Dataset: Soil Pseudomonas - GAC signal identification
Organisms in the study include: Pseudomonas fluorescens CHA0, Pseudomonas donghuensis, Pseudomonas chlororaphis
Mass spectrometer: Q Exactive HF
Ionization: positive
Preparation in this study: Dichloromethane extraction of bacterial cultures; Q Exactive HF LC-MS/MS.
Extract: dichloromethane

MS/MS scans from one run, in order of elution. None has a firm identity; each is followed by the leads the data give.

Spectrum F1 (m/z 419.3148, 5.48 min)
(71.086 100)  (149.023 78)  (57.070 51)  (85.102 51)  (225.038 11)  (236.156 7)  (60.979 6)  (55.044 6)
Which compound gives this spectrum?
C26H43O4+; most likely C26H42O4 as [M+H]+. No structure assigned. Class: Benzene and substituted derivatives.
Candidates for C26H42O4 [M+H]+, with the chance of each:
Diisononyl phthalate, CC(C)CCCCCCOC(=O)c1ccccc1C(=O)OCCCCCCC(C)C (30%)
Bis(3,5,5-trimethylhexyl) phthalate, CC(CCOC(=O)c1ccccc1C(=O)OCCC(C)CC(C)(C)C)CC(C)(C)C (5%)
bis(2,4-dimethylheptyl) benzene-1,2-dicarboxylate, CCCC(C)CC(C)COC(=O)c1ccccc1C(=O)OCC(C)CC(C)CCC (3%)
none of these (62%)
Peak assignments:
149.023: C8H5O3+
85.102: C6H13+
71.086: C5H11+
57.070: C4H9+

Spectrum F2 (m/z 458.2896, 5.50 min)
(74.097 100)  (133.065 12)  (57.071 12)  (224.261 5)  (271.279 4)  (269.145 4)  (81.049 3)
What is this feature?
Tentative formulas, best first: C27H40NO5+, score 0.55. If C27H40NO5+: fragments: 133.065 C9H9O+, 74.097 C4H12N+, 57.071 C4H9+. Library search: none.

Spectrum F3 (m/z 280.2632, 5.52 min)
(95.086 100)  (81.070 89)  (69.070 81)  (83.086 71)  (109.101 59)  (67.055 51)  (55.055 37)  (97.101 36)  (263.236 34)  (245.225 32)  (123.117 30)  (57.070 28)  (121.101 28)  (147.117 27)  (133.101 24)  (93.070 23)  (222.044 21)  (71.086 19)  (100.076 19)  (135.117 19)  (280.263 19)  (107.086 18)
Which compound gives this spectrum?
Tentatively the lipid FA 18:2 amide (C18H33NO, [M+H]+).
Peak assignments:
280.263: precursor
263.236: C18H31O+ loss of NH3
147.117: C11H15+ loss of C7H19NO
135.117: C10H15+ loss of C8H19NO
133.101: C10H13+ loss of C8H21NO
123.117: C9H15+ loss of C9H19NO
121.101: C9H13+ loss of C9H21NO
109.101: C8H13+ loss of C10H21NO
107.086: C8H11+ loss of C10H23NO
100.076: C5H10NO+ loss of C13H24
97.101: C7H13+ loss of C11H21NO
95.086: C7H11+ loss of C11H23NO
93.070: C7H9+ loss of C11H25NO
83.086: C6H11+ loss of C12H23NO
81.070: C6H9+ loss of C12H25NO
71.086: C5H11+
69.070: C5H9+
67.055: C5H7+
57.070: C4H9+
55.055: C4H7+

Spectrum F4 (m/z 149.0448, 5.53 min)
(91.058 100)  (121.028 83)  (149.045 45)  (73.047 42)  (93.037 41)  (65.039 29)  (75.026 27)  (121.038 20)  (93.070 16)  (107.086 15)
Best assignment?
Formula: undetermined. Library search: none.

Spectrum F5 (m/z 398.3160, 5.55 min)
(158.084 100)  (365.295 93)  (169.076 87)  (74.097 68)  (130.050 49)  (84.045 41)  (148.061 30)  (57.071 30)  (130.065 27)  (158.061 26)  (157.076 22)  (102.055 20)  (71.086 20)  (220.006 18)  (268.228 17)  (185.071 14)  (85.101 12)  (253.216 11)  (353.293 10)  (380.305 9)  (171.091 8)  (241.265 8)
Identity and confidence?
Tentative formulas, best first: C25H40N3O+, score 0.75. If right, neutral C25H39N3O, [M+H]+. If C25H40N3O+: fragments: 241.265 C15H33N2+, 185.071 C11H9N2O+, 171.091 C11H11N2+, 169.076 C11H9N2+, 158.061 C10H8NO+, 157.076 C10H9N2+, 130.065 C9H8N+, 85.101 C6H13+, 84.045 C4H6NO+, 74.097 C4H12N+, 71.086 C5H11+, 57.071 C4H9+. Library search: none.

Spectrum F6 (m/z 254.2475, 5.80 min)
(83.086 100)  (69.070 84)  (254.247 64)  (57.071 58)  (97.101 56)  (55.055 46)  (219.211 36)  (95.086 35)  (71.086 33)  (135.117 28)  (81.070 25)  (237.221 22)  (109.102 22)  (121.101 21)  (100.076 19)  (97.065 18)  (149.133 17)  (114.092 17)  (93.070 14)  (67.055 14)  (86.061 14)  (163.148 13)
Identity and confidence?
C16H32NO+; most likely C16H31NO as [M+H]+. No structure assigned. Class: Fatty Acyls.
Peak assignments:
254.247: precursor
237.221: C16H29O+ loss of NH3
219.211: C16H27+ loss of H2O + NH3
135.117: C10H15+ loss of C6H17NO
121.101: C9H13+ loss of C7H19NO
114.092: C6H12NO+ loss of C10H20
109.102: C8H13+ loss of C8H19NO
100.076: C5H10NO+ loss of C11H22
97.101: C7H13+ loss of C9H19NO
97.065: C6H9O+ loss of C10H23N
95.086: C7H11+ loss of C9H21NO
93.070: C7H9+ loss of C9H23NO
86.061: C4H8NO+ loss of C12H24
83.086: C6H11+ loss of C10H21NO
81.070: C6H9+ loss of C10H23NO
71.086: C5H11+ loss of C11H21NO
69.070: C5H9+ loss of C11H23NO
67.055: C5H7+ loss of C11H25NO
57.071: C4H9+ loss of C12H23NO
55.055: C4H7+ loss of C12H25NO

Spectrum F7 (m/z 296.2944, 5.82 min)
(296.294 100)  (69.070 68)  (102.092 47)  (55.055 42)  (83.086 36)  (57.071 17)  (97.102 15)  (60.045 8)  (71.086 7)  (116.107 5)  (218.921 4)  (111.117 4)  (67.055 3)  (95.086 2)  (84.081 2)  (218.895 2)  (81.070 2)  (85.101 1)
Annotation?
C19H38NO+; most likely C19H37NO as [M+H]+. No structure assigned.
Peak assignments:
296.294: precursor
116.107: C6H14NO+ loss of C13H24
111.117: C8H15+ loss of C11H23NO
102.092: C5H12NO+ loss of C14H26
97.102: C7H13+ loss of C12H25NO
83.086: C6H11+
71.086: C5H11+
69.070: C5H9+
67.055: C5H7+
60.045: C2H6NO+
57.071: C4H9+
55.055: C4H7+

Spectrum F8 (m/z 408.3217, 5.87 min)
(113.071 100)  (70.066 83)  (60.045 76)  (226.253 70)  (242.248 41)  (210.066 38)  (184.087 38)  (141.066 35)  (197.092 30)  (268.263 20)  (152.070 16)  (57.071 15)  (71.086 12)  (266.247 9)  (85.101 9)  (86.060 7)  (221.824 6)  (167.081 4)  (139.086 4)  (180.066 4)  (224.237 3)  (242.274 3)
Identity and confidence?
Best ion formula, uncertain: C23H42N3O3+.
Peak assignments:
268.263: C17H34NO+ loss of C6H8N2O2
266.247: C17H32NO+ loss of C6H10N2O2
242.248: C15H32NO+ loss of C8H10N2O2
226.253: C15H32N+ loss of C8H10N2O3
197.092: C9H13N2O3+
184.087: C11H10N3+
167.081: C8H11N2O2+
152.070: C8H10NO2+
141.066: C6H9N2O2+
113.071: C5H9N2O+
86.060: C4H8NO+
85.101: C6H13+
71.086: C5H11+
70.066: C4H8N+
60.045: C2H6NO+
57.071: C4H9+

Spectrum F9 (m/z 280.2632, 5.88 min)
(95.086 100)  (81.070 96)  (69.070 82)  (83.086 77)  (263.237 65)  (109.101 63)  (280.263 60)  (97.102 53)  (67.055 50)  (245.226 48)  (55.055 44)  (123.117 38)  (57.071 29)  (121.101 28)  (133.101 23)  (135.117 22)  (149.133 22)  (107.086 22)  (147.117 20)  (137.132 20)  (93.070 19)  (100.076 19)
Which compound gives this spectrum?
Tentatively the lipid FA 18:2 amide (C18H33NO, [M+H]+).
Peak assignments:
280.263: precursor
263.237: C18H31O+ loss of NH3
245.226: C18H29+ loss of H2O + NH3
149.133: C11H17+ loss of C7H17NO
147.117: C11H15+ loss of C7H19NO
137.132: C10H17+ loss of C8H17NO
135.117: C10H15+ loss of C8H19NO
133.101: C10H13+ loss of C8H21NO
123.117: C9H15+ loss of C9H19NO
121.101: C9H13+ loss of C9H21NO
109.101: C8H13+ loss of C10H21NO
107.086: C8H11+ loss of C10H23NO
100.076: C5H10NO+ loss of C13H24
97.102: C7H13+ loss of C11H21NO
95.086: C7H11+ loss of C11H23NO
93.070: C7H9+ loss of C11H25NO
83.086: C6H11+ loss of C12H23NO
81.070: C6H9+ loss of C12H25NO
69.070: C5H9+
67.055: C5H7+
57.071: C4H9+
55.055: C4H7+

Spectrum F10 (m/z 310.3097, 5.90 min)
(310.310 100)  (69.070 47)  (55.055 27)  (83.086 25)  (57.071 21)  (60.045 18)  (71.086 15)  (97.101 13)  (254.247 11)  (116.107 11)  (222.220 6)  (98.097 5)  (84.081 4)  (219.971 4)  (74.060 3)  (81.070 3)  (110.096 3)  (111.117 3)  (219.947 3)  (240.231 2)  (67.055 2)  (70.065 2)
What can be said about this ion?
C20H40NO+; most likely C20H39NO as [M+H]+. No structure assigned.
Peak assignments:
310.310: precursor
254.247: C16H32NO+ loss of C4H8
116.107: C6H14NO+ loss of C14H26
111.117: C8H15+ loss of C12H25NO
110.096: C7H12N+
98.097: C6H12N+
97.101: C7H13+
84.081: C5H10N+
83.086: C6H11+
81.070: C6H9+
74.060: C3H8NO+
71.086: C5H11+
70.065: C4H8N+
69.070: C5H9+
67.055: C5H7+
60.045: C2H6NO+
57.071: C4H9+
55.055: C4H7+

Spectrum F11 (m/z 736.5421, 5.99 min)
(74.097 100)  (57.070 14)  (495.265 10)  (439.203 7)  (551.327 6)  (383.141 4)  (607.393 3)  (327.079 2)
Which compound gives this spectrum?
Low-mass fragments fit 74.097 C4H12N+. Tentative formulas, best first: C46H75NO4P+, score 0.12. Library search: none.

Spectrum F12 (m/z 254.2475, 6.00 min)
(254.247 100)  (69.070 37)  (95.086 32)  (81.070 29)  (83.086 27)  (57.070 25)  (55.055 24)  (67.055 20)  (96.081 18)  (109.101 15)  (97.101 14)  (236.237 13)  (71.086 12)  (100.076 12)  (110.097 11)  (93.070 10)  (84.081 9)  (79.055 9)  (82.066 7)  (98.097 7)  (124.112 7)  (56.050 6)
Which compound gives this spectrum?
C16H32NO+; most likely C16H31NO as [M+H]+. No structure assigned.
Peak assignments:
254.247: precursor
236.237: C16H30N+ loss of H2O
124.112: C8H14N+ loss of C8H18O
110.097: C7H12N+ loss of C9H20O
109.101: C8H13+ loss of C8H19NO
100.076: C5H10NO+ loss of C11H22
98.097: C6H12N+ loss of C10H20O
97.101: C7H13+ loss of C9H19NO
96.081: C6H10N+ loss of C10H22O
95.086: C7H11+ loss of C9H21NO
93.070: C7H9+ loss of C9H23NO
84.081: C5H10N+ loss of C11H22O
83.086: C6H11+ loss of C10H21NO
82.066: C5H8N+ loss of C11H24O
81.070: C6H9+ loss of C10H23NO
79.055: C6H7+ loss of C10H25NO
71.086: C5H11+ loss of C11H21NO
69.070: C5H9+ loss of C11H23NO
67.055: C5H7+ loss of C11H25NO
57.070: C4H9+ loss of C12H23NO
56.050: C3H6N+ loss of C13H26O
55.055: C4H7+ loss of C12H25NO

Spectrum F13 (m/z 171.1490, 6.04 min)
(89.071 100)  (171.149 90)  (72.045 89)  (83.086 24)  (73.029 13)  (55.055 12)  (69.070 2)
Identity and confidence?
C9H19N2O+; most likely C9H18N2O as [M+H]+. No structure assigned.
Candidates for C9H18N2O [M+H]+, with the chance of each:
3-Cyclohexyl-1,1-dimethylurea, CN(C)C(=O)NC1CCCCC1 (28%)
none of these (72%)
Peak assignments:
171.149: precursor
89.071: C3H9N2O+ loss of C6H10
83.086: C6H11+ loss of C3H8N2O
72.045: C3H6NO+ loss of C6H13N
55.055: C4H7+ loss of C5H12N2O

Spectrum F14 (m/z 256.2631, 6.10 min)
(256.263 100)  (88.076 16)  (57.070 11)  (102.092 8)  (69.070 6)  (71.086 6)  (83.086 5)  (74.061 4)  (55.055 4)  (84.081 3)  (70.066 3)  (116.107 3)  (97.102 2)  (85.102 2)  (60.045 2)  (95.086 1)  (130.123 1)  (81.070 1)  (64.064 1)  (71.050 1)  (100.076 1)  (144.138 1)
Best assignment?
[M+H]+ of C16H33NO; probably Palmitamide, CCCCCCCCCCCCCCCC(N)=O or a near isomer.
Candidates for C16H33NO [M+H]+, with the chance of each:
Palmitamide, CCCCCCCCCCCCCCCC(N)=O (70%)
none of these (30%)
Peak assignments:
256.263: precursor
144.138: C8H18NO+ loss of C8H16
130.123: C7H16NO+ loss of C9H18
116.107: C6H14NO+ loss of C10H20
102.092: C5H12NO+ loss of C11H22
100.076: C5H10NO+ loss of C11H24
97.102: C7H13+ loss of C9H21NO
95.086: C7H11+ loss of C9H23NO
88.076: C4H10NO+ loss of C12H24
85.102: C6H13+ loss of C10H21NO
84.081: C5H10N+ loss of C11H24O
83.086: C6H11+ loss of C10H23NO
81.070: C6H9+ loss of C10H25NO
74.061: C3H8NO+ loss of C13H26
71.086: C5H11+ loss of C11H23NO
71.050: C4H7O+ loss of C12H27N
70.066: C4H8N+ loss of C12H26O
69.070: C5H9+ loss of C11H25NO
60.045: C2H6NO+ loss of C14H28
57.070: C4H9+ loss of C12H25NO
55.055: C4H7+

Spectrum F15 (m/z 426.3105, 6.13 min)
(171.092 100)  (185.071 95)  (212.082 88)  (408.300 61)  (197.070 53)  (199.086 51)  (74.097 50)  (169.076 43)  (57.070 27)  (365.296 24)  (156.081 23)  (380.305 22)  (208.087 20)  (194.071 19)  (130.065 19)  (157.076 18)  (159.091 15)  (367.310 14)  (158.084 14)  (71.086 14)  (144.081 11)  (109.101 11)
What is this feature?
Best ion formula, uncertain: C26H40N3O2+. This ion alone may not settle the call.
Peak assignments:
367.310: C25H39N2+ loss of CHNO2
365.296: C25H37N2+ loss of CH3NO2
212.082: C12H10N3O+
208.087: C13H10N3+
199.086: C12H11N2O+
197.070: C12H9N2O+
194.071: C12H8N3+
185.071: C11H9N2O+
171.092: C11H11N2+
169.076: C11H9N2+
159.091: C10H11N2+
158.084: C10H10N2+•
157.076: C10H9N2+
156.081: C11H10N+
144.081: C10H10N+
130.065: C9H8N+
109.101: C8H13+
74.097: C4H12N+
71.086: C5H11+
57.070: C4H9+

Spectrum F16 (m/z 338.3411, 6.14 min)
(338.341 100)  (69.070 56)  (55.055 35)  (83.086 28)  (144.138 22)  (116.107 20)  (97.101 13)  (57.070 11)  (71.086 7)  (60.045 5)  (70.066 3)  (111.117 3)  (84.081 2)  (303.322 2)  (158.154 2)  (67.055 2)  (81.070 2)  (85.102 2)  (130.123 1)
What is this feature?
C22H44NO+; most likely C22H43NO as [M+H]+. No structure assigned.
Peak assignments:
338.341: precursor
144.138: C8H18NO+ loss of C14H26
116.107: C6H14NO+
111.117: C8H15+
97.101: C7H13+
84.081: C5H10N+
83.086: C6H11+
71.086: C5H11+
70.066: C4H8N+
69.070: C5H9+
60.045: C2H6NO+
57.070: C4H9+
55.055: C4H7+

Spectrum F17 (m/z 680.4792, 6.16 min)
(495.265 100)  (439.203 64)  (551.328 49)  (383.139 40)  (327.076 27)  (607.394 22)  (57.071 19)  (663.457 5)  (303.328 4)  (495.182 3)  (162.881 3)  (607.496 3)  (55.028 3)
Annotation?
Likely Tris(2,4-di-tert-butylphenyl)phosphate, CC(C)(C)c1ccc(OP(=O)(Oc2ccc(C(C)(C)C)cc2C(C)(C)C)Oc2ccc(C(C)(C)C)cc2C(C)(C)C)c(C(C)(C)C)c1 (C42H63O4P, [M+NH4]+).
Candidates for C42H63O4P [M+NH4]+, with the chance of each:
Tris(2,4-di-tert-butylphenyl)phosphate, CC(C)(C)c1ccc(OP(=O)(Oc2ccc(C(C)(C)C)cc2C(C)(C)C)Oc2ccc(C(C)(C)C)cc2C(C)(C)C)c(C(C)(C)C)c1 (83%)
none of these (17%)
Peak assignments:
551.328: C34H48O4P+ loss of C8H19N
495.265: C30H40O4P+ loss of C12H27N
439.203: C26H32O4P+
57.071: C4H9+

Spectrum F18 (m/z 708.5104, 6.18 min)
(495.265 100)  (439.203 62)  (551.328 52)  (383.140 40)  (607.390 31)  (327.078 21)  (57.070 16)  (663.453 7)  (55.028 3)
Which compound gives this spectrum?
Tentative formulas, best first: C44H71NO4P+, score 0.13. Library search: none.

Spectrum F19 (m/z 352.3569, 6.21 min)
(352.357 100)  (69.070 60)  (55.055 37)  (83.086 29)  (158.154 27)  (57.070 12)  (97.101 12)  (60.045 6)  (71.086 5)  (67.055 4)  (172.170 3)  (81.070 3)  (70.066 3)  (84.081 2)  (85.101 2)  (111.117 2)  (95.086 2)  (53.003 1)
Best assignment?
C23H46NO+; most likely C23H45NO as [M+H]+. No structure assigned.
Peak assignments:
352.357: precursor
172.170: C10H22NO+ loss of C13H24
158.154: C9H20NO+ loss of C14H26
97.101: C7H13+
84.081: C5H10N+
83.086: C6H11+
81.070: C6H9+
71.086: C5H11+
70.066: C4H8N+
69.070: C5H9+
67.055: C5H7+
60.045: C2H6NO+
57.070: C4H9+
55.055: C4H7+

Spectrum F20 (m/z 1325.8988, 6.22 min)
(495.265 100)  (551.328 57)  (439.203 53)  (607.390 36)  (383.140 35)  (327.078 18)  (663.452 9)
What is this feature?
[2M+H]+ of C42H63O4P; best candidate, uncertain: Tris(2,4-di-tert-butylphenyl)phosphate, CC(C)(C)c1ccc(OP(=O)(Oc2ccc(C(C)(C)C)cc2C(C)(C)C)Oc2ccc(C(C)(C)C)cc2C(C)(C)C)c(C(C)(C)C)c1. Class: Organic phosphoric acids and derivatives. This ion alone may not settle the call.
Peak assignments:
439.203: C26H32O4P+
383.140: C22H24O4P+
327.078: C18H16O4P+

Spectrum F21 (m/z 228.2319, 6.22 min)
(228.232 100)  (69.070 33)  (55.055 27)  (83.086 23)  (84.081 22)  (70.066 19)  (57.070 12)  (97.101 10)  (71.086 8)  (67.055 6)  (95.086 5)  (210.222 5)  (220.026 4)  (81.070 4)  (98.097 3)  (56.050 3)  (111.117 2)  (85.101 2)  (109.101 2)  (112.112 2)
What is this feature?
C14H30NO+; most likely C14H29NO as [M+H]+. No structure assigned.
Peak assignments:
228.232: precursor
210.222: C14H28N+ loss of H2O
112.112: C7H14N+ loss of C7H16O
111.117: C8H15+ loss of C6H15NO
109.101: C8H13+ loss of C6H17NO
98.097: C6H12N+ loss of C8H18O
97.101: C7H13+ loss of C7H17NO
95.086: C7H11+ loss of C7H19NO
85.101: C6H13+ loss of C8H17NO
84.081: C5H10N+ loss of C9H20O
83.086: C6H11+ loss of C8H19NO
81.070: C6H9+ loss of C8H21NO
71.086: C5H11+ loss of C9H19NO
70.066: C4H8N+ loss of C10H22O
69.070: C5H9+ loss of C9H21NO
67.055: C5H7+ loss of C9H23NO
57.070: C4H9+ loss of C10H21NO
56.050: C3H6N+ loss of C11H24O
55.055: C4H7+ loss of C10H23NO

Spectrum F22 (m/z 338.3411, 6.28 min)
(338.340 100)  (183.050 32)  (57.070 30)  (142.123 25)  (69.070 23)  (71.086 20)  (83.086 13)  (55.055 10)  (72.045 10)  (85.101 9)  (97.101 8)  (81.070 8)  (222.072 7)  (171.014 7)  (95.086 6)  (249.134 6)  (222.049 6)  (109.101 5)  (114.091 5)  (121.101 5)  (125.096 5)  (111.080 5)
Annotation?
Best ion formula, uncertain: C22H44NO+.
Peak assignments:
338.340: precursor
142.123: C8H16NO+ loss of C14H28
125.096: C8H13O+
121.101: C9H13+
114.091: C6H12NO+
111.080: C7H11O+
109.101: C8H13+
97.101: C7H13+
95.086: C7H11+
85.101: C6H13+
83.086: C6H11+
81.070: C6H9+
72.045: C3H6NO+
71.086: C5H11+
69.070: C5H9+
57.070: C4H9+
55.055: C4H7+
